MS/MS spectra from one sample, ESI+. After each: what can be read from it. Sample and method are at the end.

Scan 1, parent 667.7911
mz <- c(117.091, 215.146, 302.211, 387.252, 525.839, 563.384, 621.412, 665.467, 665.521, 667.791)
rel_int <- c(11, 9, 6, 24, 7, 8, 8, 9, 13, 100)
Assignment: Reads as inorganic or metal-containing ion. This scan alone may not settle the call. (p = 0.78). tR 9.9 min.

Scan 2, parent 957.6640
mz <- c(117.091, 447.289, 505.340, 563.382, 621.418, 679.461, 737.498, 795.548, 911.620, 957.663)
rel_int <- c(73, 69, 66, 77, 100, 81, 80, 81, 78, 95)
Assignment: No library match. No formula scored well. Low-mass fragments fit 117.091 C6H13O2+. tR 9.8 min.

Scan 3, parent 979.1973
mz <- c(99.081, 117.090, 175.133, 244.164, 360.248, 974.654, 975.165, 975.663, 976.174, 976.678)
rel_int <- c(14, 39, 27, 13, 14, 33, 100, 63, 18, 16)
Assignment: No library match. No formula scored well. Low-mass fragments fit 99.081 C6H11O+. tR 10.0 min.

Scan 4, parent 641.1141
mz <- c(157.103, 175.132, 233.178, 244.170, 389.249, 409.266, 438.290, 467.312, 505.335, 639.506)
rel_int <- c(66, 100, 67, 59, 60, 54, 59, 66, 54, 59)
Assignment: Ion formula probably C30H25O16+. This scan alone may not settle the call. Some main peaks are unassigned, so the spectrum may be mixed. tR 9.8 min.

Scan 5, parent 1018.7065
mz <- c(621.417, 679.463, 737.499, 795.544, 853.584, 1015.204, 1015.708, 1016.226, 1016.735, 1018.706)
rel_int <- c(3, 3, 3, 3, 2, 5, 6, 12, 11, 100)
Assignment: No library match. No formula scored well. tR 10.2 min.

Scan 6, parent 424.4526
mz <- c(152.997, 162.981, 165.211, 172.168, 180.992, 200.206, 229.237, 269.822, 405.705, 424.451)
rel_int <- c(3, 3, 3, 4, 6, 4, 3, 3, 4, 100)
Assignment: Ion formula probably C28H58NO+. This scan alone may not settle the call. tR 9.9 min.

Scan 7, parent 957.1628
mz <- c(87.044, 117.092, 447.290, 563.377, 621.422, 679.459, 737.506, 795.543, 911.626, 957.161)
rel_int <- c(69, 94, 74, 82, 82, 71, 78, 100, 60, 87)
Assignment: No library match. No formula scored well. Low-mass fragments fit 87.044 C4H7O2+. tR 9.8 min.

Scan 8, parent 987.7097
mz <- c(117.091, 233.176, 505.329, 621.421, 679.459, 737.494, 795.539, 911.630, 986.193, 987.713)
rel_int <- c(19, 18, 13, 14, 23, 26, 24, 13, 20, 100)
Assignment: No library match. No formula scored well. Low-mass fragments fit 117.091 C6H13O2+. tR 9.9 min.

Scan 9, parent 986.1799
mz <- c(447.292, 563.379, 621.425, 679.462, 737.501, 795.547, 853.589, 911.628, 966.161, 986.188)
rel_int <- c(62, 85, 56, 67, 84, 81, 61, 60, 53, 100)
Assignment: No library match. No formula scored well. tR 10.0 min.

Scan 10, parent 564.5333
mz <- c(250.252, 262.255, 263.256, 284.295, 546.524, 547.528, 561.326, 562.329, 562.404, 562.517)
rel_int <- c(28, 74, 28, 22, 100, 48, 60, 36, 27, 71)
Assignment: Ion formula probably C36H70NO3+. This scan alone may not settle the call. tR 10.2 min.

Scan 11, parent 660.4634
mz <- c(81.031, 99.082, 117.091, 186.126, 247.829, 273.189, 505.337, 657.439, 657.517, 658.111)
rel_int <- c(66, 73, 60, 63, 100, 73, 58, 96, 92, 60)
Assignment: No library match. No formula scored well. Low-mass fragments fit 117.091 C6H13O2+. tR 10.0 min.

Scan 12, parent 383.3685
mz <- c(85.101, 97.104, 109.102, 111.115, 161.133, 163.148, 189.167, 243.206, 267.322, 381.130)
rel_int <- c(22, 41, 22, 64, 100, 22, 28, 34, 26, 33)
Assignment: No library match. No formula scored well. Low-mass fragments fit 163.148 C12H19+, 85.101 C6H13+. tR 9.9 min.

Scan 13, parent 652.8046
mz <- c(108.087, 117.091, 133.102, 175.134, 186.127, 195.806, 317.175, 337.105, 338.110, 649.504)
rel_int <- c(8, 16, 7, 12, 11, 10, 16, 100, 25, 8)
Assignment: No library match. No formula scored well. Low-mass fragments fit 133.102 C10H13+, 117.091 C6H13O2+. tR 10.0 min.

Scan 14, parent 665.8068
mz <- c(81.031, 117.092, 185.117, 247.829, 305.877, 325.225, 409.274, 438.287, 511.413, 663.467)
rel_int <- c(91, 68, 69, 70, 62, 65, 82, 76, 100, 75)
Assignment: Reads as inorganic or metal-containing ion. This scan alone may not settle the call. (p = 0.76). tR 9.9 min.

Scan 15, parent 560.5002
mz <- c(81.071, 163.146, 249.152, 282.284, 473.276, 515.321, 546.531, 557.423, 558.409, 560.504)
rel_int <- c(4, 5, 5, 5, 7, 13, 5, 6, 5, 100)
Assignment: Ion formula probably C34H67NNaO3+. This ion alone may not settle the call. tR 9.9 min.

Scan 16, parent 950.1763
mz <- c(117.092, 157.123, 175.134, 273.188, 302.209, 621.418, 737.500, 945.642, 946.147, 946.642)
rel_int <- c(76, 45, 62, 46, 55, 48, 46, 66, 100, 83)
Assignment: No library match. No formula scored well. Low-mass fragments fit 157.123 C9H17O2+. tR 9.8 min.

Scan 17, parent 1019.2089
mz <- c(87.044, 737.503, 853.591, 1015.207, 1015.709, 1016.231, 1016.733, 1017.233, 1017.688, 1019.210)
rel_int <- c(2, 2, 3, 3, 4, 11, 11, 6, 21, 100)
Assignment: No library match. No formula scored well. Low-mass fragments fit 87.044 C4H7O2+. tR 10.3 min.

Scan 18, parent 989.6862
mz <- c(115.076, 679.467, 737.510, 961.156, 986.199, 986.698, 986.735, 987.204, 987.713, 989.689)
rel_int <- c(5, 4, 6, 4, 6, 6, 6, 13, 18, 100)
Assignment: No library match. No formula scored well. Low-mass fragments fit 115.076 C6H11O2+. tR 9.9 min.

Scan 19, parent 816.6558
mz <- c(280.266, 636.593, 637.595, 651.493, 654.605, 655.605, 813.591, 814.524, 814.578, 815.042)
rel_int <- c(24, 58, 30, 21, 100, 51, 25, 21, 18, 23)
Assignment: C46H90NO10+; most likely C46H89NO10 as [M+H]+. No structure assigned. Likely class: Sphingolipids. (p = 0.74). tR 9.9 min.
Peaks: m/z 655.605 C44H79O3+ | m/z 654.605 C40H80NO5+ | m/z 636.593 C40H78NO4+

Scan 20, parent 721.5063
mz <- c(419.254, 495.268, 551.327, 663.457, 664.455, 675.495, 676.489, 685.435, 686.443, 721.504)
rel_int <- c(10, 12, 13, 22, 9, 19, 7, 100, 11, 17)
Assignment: Ion formula probably C44H70N2O4P+. This ion alone may not settle the call. Some main peaks are unassigned, so the spectrum may be mixed. tR 10.3 min.

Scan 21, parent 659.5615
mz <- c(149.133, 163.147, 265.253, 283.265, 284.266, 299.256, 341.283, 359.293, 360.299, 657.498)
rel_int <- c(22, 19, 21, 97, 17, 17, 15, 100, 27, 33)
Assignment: Ion formula probably C42H75O5+. This scan alone may not settle the call. tR 9.7 min.

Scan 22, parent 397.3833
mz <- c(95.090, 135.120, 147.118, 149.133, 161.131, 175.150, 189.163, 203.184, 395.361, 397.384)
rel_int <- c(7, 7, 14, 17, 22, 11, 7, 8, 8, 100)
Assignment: The ion is C29H49+. tR 10.1 min.

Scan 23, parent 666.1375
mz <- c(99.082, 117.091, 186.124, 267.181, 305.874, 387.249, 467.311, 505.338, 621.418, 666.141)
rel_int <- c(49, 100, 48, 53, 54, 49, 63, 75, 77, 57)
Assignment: Reads as inorganic or metal-containing ion. This scan alone may not settle the call. (p = 0.70). tR 10.0 min.

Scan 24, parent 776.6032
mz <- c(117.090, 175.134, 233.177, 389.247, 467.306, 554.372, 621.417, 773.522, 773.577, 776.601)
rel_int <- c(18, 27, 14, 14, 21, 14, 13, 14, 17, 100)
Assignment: Ion formula probably C44H83NNaO8+. This ion alone may not settle the call. tR 9.8 min.

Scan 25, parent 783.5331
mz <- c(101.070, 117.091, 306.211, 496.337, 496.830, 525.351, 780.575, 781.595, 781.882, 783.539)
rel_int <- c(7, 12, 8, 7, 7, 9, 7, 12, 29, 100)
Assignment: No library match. No formula scored well. Low-mass fragments fit 117.091 C6H13O2+, 101.070 C4H9N2O+. tR 9.8 min.

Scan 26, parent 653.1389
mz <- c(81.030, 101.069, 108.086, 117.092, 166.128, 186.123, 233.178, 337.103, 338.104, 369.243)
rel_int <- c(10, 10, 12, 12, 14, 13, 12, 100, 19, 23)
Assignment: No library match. No formula scored well. tR 10.0 min.

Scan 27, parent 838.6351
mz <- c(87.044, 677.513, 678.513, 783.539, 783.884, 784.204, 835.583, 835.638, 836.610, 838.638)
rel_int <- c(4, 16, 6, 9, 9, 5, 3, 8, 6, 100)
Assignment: Ion formula probably C46H89NNaO10+. This ion alone may not settle the call. tR 9.9 min.

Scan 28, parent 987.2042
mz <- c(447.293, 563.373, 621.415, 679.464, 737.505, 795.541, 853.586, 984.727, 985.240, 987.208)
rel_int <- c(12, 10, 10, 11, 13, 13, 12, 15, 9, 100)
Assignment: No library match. No formula scored well. tR 10.0 min.

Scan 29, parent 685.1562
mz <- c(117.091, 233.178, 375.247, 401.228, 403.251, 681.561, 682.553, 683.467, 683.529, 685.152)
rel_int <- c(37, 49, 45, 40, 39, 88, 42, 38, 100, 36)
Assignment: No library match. No formula scored well. Low-mass fragments fit 117.091 C6H13O2+. tR 10.1 min.

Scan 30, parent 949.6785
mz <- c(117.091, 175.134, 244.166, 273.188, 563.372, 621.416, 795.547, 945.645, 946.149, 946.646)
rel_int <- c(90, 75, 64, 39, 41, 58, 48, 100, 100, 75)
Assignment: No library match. No formula scored well. Low-mass fragments fit 117.091 C6H13O2+. tR 9.8 min.

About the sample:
Organism or sample type: Homo sapiens
Instrument: maXis
Study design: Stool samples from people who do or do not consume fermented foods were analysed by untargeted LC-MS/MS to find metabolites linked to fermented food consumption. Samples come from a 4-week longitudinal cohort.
Material: feces
Dataset: Danone fermentation study
